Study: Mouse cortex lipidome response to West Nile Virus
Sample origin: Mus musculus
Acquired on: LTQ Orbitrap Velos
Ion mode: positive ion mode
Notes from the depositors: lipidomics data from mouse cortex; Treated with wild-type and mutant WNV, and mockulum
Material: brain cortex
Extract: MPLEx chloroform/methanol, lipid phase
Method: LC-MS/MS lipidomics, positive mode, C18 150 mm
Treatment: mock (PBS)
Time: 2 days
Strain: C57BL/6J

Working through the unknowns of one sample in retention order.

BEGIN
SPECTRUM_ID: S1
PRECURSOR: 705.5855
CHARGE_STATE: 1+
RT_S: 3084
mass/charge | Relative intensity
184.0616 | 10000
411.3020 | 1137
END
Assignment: Best ion formula, uncertain: C39H82N2O6P+. This scan alone may not settle the call.

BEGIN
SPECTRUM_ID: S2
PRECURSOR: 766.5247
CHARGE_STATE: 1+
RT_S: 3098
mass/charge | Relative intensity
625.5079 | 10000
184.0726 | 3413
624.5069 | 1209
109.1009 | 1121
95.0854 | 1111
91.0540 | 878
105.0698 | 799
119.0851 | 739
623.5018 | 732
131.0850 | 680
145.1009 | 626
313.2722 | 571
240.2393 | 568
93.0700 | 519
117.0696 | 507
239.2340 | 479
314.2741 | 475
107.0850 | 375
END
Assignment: Precursor loses C2H8NO4P to 625.5079. Small ions: 145.1009 C11H13+, 131.0850 C10H11+, 119.0851 C9H11+, 117.0696 C9H9+, 109.1009 C8H13+, 105.0698 C8H9+, 95.0854 C7H11+, 93.0700 C7H9+, 91.0540 C7H7+.

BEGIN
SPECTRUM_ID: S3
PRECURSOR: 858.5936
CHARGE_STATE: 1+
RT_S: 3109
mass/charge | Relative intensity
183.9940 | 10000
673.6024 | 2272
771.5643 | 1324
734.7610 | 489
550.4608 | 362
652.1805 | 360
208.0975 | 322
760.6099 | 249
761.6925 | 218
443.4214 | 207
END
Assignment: Tentatively the lipid PC 42:8 (C50H84NO8P, [M+H]+). This scan alone may not settle the call. (p = 0.59).
Annotated peaks: 771.5643: C47H80O6P+ (loss of C3H5NO2)

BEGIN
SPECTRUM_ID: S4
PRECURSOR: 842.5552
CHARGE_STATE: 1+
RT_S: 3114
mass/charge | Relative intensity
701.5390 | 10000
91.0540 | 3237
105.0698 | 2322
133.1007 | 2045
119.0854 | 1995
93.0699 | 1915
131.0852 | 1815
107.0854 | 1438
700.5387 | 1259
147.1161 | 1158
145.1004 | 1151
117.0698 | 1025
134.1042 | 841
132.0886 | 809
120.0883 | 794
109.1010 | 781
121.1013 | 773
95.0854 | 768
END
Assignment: Best ion formula, uncertain: C49H79NO8P+. Likely class: Glycerophospholipids. The selected precursor is its M+2 isotope peak. (p = 0.87)

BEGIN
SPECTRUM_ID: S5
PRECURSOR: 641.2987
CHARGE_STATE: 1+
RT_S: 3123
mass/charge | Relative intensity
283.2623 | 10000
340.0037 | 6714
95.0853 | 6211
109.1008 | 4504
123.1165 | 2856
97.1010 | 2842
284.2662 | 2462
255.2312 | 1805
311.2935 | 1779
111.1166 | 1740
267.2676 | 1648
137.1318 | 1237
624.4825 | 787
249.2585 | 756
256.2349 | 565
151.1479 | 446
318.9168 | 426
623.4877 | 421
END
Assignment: Small ions: 137.1318 C10H17+, 123.1165 C9H15+, 111.1166 C8H15+, 109.1008 C8H13+, 97.1010 C7H13+, 95.0853 C7H11+.

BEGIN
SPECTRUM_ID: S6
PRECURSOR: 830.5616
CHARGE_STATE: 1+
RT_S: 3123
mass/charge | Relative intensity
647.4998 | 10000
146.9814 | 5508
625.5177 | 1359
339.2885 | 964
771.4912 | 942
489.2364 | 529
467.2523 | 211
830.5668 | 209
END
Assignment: Ion C46H82NNaO8P+, likely [M+Na]+ of C46H82NO8P; structure open. Likely class: Glycerophospholipids. (p = 0.78).
Annotated peaks: 830.5668: precursor | 771.4912: C43H73NaO8P+ (loss of C3H9N) | 489.2364: C25H39NaO6P+ | 339.2885: C21H39O3+ | 146.9814: C2H5NaO4P+

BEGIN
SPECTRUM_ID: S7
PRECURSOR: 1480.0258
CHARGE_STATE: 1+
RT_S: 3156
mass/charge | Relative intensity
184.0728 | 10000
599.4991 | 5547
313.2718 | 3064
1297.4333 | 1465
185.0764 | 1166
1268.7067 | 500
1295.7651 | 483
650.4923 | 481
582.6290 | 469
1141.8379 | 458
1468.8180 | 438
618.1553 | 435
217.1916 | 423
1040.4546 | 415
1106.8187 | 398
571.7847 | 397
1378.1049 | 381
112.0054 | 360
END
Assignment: Likely the lipid PE 36:4 (C41H74NO8P, [2M+H]+). This ion alone may not settle the call. (p = 0.85).
Annotated peaks: 313.2718: C19H37O3+ | 217.1916: C11H25N2O2+ | 184.0728: C5H15NO4P+

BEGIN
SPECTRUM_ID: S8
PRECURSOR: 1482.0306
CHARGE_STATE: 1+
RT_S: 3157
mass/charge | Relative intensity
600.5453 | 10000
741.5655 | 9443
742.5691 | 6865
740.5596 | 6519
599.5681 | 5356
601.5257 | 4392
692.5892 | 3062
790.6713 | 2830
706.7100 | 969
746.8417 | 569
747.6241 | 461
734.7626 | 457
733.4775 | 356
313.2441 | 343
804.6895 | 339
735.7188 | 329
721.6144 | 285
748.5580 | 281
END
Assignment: Best ion formula, uncertain: C83H151O17P2+. This scan alone may not settle the call. Some main peaks are unassigned, so the spectrum may be mixed.

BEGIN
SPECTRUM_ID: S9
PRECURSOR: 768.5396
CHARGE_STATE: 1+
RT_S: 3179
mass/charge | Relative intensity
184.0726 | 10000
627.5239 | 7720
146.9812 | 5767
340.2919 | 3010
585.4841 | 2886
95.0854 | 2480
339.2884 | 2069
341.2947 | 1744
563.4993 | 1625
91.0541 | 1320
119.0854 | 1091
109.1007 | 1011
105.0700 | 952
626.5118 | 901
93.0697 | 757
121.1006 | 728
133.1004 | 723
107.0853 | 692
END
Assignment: Precursor loses C2H8NO4P to 627.5239. Small ions: 133.1004 C10H13+, 121.1006 C9H13+, 119.0854 C9H11+, 109.1007 C8H13+, 107.0853 C8H11+, 105.0700 C8H9+, 95.0854 C7H11+, 93.0697 C7H9+, 91.0541 C7H7+.

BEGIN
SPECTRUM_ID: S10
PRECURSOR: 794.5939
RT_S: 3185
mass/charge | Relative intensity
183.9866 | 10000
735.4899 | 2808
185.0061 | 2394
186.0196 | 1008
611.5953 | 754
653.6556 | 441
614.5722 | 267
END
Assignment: Best ion formula, uncertain: C46H83NO7P+. The selected precursor is its M+2 isotope peak.

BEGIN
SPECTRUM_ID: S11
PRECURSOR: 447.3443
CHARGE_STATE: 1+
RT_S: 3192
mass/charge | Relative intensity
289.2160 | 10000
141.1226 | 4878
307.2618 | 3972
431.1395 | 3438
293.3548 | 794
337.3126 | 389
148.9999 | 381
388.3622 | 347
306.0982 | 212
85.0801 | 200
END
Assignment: Best ion formula, uncertain: C28H47O4+. (p = 0.81).
Annotated peaks: 307.2618: C20H35O2+ (loss of C8H12O2) | 289.2160: C19H29O2+ (loss of C9H18O2)
Chance of each structure for C28H46O4 [M+H]+: C=C(CCC(C)(O)C1C(O)CC2C3C(O)C=C4CC(O)CCC4(C)C3CCC21C)C(C)C, p=11% | (2-nonanoyloxyphenyl) 9-ethylundecanoate, CCCCCCCCC(=O)Oc1ccccc1OC(=O)CCCCCCCC(CC)CC, p=3% | not listed, p=86%

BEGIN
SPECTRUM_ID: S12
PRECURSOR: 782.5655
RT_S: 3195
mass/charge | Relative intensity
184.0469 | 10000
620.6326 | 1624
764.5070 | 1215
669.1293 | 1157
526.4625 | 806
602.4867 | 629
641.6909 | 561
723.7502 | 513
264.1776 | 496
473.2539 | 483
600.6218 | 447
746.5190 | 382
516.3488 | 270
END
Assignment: Best ion formula, uncertain: C44H81NO8P+.

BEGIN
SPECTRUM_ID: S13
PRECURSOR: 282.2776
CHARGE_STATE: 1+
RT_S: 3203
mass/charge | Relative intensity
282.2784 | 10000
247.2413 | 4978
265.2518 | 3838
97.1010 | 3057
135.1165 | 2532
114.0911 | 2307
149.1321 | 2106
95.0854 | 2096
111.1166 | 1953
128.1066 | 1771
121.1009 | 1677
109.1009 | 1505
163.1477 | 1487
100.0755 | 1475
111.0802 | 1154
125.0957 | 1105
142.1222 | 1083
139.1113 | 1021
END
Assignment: Tentatively the lipid FA 18:1 amide (C18H35NO, [M+H]+). (p = 0.53).
Annotated peaks: 282.2784: precursor | 265.2518: C18H33O+ (loss of NH3) | 247.2413: C18H31+ (loss of H2O + NH3) | 149.1321: C11H17+ (loss of C7H19NO) | 142.1222: C8H16NO+ (loss of C10H20) | 139.1113: C9H15O+ (loss of C9H21N) | 135.1165: C10H15+ (loss of C8H21NO) | 128.1066: C7H14NO+ (loss of C11H22) | 125.0957: C8H13O+ (loss of C10H23N) | 121.1009: C9H13+ (loss of C9H23NO) | 114.0911: C6H12NO+ (loss of C12H24) | 111.1166: C8H15+ (loss of C10H21NO) | 111.0802: C7H11O+ (loss of C11H25N) | 109.1009: C8H13+ (loss of C10H23NO) | 100.0755: C5H10NO+ (loss of C13H26) | 97.1010: C7H13+ (loss of C11H23NO) | 95.0854: C7H11+ (loss of C11H25NO)

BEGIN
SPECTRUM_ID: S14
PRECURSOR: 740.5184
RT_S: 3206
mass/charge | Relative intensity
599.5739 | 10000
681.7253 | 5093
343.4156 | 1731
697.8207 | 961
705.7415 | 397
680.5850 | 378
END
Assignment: Best ion formula, uncertain: C41H75NO8P+. This scan alone may not settle the call. Some main peaks are unassigned, so the spectrum may be mixed.

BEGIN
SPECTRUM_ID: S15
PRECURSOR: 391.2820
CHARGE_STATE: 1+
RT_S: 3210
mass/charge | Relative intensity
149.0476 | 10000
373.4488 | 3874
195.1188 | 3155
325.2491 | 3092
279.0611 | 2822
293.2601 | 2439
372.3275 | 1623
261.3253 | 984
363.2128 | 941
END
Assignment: Best ion formula, uncertain: C24H39O4+. This scan alone may not settle the call.

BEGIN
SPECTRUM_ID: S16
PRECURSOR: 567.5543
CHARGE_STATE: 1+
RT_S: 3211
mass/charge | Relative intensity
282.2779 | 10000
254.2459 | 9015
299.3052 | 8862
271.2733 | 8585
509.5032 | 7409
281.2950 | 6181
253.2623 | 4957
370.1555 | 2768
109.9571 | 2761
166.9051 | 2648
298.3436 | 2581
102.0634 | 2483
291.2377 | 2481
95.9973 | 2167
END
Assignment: Ranked ion formulas (unconfirmed): C34H71N4O2+ 0.40.

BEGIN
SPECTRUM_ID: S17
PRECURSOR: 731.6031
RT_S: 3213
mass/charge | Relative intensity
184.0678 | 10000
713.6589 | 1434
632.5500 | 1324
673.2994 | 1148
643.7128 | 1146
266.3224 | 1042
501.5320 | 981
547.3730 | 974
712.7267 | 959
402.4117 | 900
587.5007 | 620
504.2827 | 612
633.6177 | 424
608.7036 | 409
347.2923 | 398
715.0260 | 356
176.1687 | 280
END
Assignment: Ion formula C41H84N2O6P+; adduct and structure open.

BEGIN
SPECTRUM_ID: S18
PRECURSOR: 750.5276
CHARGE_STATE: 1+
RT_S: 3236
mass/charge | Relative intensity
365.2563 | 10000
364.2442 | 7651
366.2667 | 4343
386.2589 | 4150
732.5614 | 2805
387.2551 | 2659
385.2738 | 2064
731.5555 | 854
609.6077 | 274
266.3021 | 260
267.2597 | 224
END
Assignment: Ranked ion formulas (unconfirmed): C39H77NO10P+ 0.09.

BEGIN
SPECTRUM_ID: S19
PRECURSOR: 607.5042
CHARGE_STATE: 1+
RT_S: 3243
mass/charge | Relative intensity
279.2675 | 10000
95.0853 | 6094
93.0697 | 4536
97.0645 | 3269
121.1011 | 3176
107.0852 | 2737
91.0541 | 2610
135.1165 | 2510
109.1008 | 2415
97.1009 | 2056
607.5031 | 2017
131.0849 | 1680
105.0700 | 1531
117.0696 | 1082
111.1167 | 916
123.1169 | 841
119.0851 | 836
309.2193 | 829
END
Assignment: Best ion formula, uncertain: C41H67O3+.
Annotated peaks: 607.5031: precursor | 309.2193: C22H29O+ | 279.2675: C19H35O+ | 135.1165: C10H15+ | 131.0849: C10H11+ | 123.1169: C9H15+ | 121.1011: C9H13+ | 119.0851: C9H11+ | 117.0696: C9H9+ | 111.1167: C8H15+ | 109.1008: C8H13+ | 107.0852: C8H11+ | 105.0700: C8H9+ | 97.1009: C7H13+ | 97.0645: C6H9O+ | 95.0853: C7H11+ | 93.0697: C7H9+ | 91.0541: C7H7+

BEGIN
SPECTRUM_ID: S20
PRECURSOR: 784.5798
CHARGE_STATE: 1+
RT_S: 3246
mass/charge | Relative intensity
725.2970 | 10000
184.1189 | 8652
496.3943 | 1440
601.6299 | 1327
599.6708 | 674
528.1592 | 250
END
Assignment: Best ion formula, uncertain: C44H83NO8P+. Some main peaks are unassigned, so the spectrum may be mixed.

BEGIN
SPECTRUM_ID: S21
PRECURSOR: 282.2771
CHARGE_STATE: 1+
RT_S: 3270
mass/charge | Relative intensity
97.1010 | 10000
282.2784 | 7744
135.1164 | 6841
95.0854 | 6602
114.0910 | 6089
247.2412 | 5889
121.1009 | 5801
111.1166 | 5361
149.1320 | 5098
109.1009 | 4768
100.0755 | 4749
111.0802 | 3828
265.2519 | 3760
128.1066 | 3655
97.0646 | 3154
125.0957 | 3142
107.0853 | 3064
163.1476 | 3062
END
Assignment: Tentatively the lipid FA 18:1 amide (C18H35NO, [M+H]+). (p = 0.51).
Annotated peaks: 282.2784: precursor | 265.2519: C18H33O+ (loss of NH3) | 247.2412: C18H31+ (loss of H2O + NH3) | 149.1320: C11H17+ (loss of C7H19NO) | 135.1164: C10H15+ (loss of C8H21NO) | 128.1066: C7H14NO+ (loss of C11H22) | 125.0957: C8H13O+ (loss of C10H23N) | 121.1009: C9H13+ (loss of C9H23NO) | 114.0910: C6H12NO+ (loss of C12H24) | 111.1166: C8H15+ (loss of C10H21NO) | 111.0802: C7H11O+ (loss of C11H25N) | 109.1009: C8H13+ (loss of C10H23NO) | 107.0853: C8H11+ (loss of C10H25NO) | 100.0755: C5H10NO+ (loss of C13H26) | 97.1010: C7H13+ (loss of C11H23NO) | 97.0646: C6H9O+ (loss of C12H27N) | 95.0854: C7H11+ (loss of C11H25NO)

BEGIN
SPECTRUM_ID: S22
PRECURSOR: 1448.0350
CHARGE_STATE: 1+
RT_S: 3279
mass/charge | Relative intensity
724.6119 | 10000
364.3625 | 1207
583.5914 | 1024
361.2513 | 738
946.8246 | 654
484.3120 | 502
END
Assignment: Best ion formula, uncertain: C82H149N2O14P2+. This ion alone may not settle the call. Some main peaks are unassigned, so the spectrum may be mixed.

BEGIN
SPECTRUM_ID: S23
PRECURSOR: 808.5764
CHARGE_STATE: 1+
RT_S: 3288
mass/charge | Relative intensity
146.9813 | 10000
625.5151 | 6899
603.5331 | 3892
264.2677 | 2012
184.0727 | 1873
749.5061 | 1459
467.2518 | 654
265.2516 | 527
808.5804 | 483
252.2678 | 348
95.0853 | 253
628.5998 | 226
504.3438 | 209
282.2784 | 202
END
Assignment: Tentatively the lipid PC 36:2 (C44H84NO8P, [M+Na]+). This scan alone may not settle the call. (p = 0.60).
Annotated peaks: 808.5804: precursor | 749.5061: C41H75NaO8P+ (loss of C3H9N) | 467.2518: C23H41NaO6P+ | 265.2516: C18H33O+ | 264.2677: C18H34N+ | 146.9813: C2H5NaO4P+

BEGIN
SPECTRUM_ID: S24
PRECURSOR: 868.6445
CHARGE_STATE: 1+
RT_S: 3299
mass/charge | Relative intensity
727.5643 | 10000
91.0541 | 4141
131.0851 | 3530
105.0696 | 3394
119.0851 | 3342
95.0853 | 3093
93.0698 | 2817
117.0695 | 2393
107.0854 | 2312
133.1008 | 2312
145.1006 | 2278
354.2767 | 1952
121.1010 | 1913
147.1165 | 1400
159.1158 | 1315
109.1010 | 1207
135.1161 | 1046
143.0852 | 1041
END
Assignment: Small ions: 159.1158 C12H15+, 147.1165 C11H15+, 145.1006 C11H13+, 143.0852 C11H11+, 135.1161 C10H15+, 133.1008 C10H13+, 131.0851 C10H11+, 121.1010 C9H13+, 119.0851 C9H11+, 117.0695 C9H9+, 109.1010 C8H13+, 107.0854 C8H11+, 105.0696 C8H9+, 95.0853 C7H11+, 93.0698 C7H9+, 91.0541 C7H7+. Possible markers: 91.0541 (benzyl or tropylium).

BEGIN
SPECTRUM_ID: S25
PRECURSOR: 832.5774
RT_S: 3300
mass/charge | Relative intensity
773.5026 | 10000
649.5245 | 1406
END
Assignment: Best ion formula, uncertain: C46H84NNaO8P+. This ion alone may not settle the call.
